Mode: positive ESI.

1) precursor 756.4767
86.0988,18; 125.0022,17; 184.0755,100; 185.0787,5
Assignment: Probably PS 34:4, C40H70NO10P, as [M+H]+. Eluted at 230 s.

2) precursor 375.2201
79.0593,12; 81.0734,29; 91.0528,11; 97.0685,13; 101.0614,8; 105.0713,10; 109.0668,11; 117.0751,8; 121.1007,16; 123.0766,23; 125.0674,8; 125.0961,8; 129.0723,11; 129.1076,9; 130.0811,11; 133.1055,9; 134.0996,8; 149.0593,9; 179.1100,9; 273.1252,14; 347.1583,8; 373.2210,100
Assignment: Ion formula C22H31O5+; adduct and structure open. This scan alone may not settle the call. Much of the strong signal is not assigned to this ion. Eluted at 155 s.

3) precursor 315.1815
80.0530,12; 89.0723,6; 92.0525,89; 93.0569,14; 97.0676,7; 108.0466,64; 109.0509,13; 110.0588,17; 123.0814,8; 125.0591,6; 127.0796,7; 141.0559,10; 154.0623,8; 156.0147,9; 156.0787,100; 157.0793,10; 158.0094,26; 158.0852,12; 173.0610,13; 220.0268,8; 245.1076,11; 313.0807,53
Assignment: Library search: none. No confident formula. Fragments with one fitting formula: 89.0723 C3H9N2O+. Eluted at 148 s.

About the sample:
Species: Mus musculus
Acquired on: maXis
Study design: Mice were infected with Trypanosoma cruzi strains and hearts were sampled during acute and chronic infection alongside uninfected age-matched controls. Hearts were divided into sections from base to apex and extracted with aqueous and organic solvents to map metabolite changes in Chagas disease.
Preparation in this study: Two-step extraction: 50% methanol then 3:1 dichloromethane:methanol. Kinetex C8 50x2.1 mm column, water and acetonitrile with 0.1% formic acid, maXis QTOF mass spectrometer.
Material: heart tissue
Health: chronic Trypanosoma cruzi infection (Chagas disease)
Title: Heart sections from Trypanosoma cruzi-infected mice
